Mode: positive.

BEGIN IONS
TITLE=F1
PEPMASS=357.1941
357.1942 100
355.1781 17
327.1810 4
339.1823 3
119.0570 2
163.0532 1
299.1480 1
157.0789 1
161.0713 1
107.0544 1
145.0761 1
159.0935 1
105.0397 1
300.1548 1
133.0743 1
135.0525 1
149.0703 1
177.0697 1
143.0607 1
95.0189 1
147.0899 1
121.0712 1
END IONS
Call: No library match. Tentative formulas, best first: C17H30N2O4P+ 0.79. Top candidate: [M+H]+ of C17H29N2O4P. Assuming C17H30N2O4P+: fragment formulas: 339.1823 C17H28N2O3P+, 177.0697 C14H9+, 161.0713 C9H9N2O+, 149.0703 C8H9N2O+, 143.0607 C9H7N2+. Losses from the precursor: H2O to 339.1823. Retention 201 s.

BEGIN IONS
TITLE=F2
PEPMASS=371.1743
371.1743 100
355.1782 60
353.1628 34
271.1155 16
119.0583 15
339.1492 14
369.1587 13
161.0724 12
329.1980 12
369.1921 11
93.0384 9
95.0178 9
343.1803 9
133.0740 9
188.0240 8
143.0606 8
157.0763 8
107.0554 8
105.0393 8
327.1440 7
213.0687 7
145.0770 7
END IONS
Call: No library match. Formula: undetermined. Losses from the precursor: H2O to 353.1628. Low-mass fragments fit 143.0606 C9H7N2+. Retention 205 s.

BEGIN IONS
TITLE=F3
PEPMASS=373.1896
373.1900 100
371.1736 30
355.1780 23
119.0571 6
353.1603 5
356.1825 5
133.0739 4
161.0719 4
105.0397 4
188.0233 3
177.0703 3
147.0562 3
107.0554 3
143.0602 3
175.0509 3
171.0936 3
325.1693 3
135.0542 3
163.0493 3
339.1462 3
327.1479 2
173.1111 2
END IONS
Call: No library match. Formula: undetermined. Losses from the precursor: H2O to 355.1780. Low-mass fragments fit 143.0602 C9H7N2+. Retention 202 s.

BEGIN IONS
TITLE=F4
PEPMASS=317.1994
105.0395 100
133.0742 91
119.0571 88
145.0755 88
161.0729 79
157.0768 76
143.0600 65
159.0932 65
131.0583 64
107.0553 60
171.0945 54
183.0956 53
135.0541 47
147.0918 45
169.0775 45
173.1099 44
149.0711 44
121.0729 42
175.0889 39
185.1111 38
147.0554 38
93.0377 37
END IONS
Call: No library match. Formula: undetermined. Low-mass fragments fit 143.0600 C9H7N2+. Retention 207 s.

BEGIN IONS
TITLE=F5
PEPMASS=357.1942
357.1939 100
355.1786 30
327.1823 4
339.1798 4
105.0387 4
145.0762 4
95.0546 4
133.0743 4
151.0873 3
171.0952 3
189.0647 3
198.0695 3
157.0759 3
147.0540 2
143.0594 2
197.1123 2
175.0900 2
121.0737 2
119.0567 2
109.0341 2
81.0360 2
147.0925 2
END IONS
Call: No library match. Formula: undetermined. Losses from the precursor: CH2O to 327.1823. Retention 207 s.

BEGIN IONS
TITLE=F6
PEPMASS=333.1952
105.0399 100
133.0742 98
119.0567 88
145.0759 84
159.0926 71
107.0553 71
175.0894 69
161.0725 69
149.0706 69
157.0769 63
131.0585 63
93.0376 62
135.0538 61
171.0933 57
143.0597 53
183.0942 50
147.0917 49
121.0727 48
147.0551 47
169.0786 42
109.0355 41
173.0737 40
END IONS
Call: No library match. Formula: undetermined. Retention 207 s.

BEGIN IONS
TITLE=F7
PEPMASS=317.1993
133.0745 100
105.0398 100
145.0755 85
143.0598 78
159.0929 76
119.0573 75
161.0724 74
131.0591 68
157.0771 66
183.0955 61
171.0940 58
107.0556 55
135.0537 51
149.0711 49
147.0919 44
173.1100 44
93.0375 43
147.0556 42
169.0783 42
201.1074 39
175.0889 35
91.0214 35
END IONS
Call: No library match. Formula: undetermined. Low-mass fragments fit 143.0598 C9H7N2+. Retention 205 s.

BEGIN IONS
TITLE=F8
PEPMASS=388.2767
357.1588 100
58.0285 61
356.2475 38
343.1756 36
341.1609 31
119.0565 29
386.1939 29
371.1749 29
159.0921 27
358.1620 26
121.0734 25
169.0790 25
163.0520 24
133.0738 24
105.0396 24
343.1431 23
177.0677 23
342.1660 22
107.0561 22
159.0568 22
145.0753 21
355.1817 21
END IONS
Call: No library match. Formula: undetermined. Low-mass fragments fit 58.0285 C2H4NO+. Retention 203 s.

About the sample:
Source: Sarcophyton glaucum
Acquired on: maXis
Latitude and longitude as deposited: 7.54 N, 134.47 E
Method: C18 reverse phase, ESI positive, maXis
Material: soft coral tissue, dried
Extract: dichloromethane-methanol (1:1)
Genotype: clade D
Project: Sarcophyton coral samples from Palau
Repository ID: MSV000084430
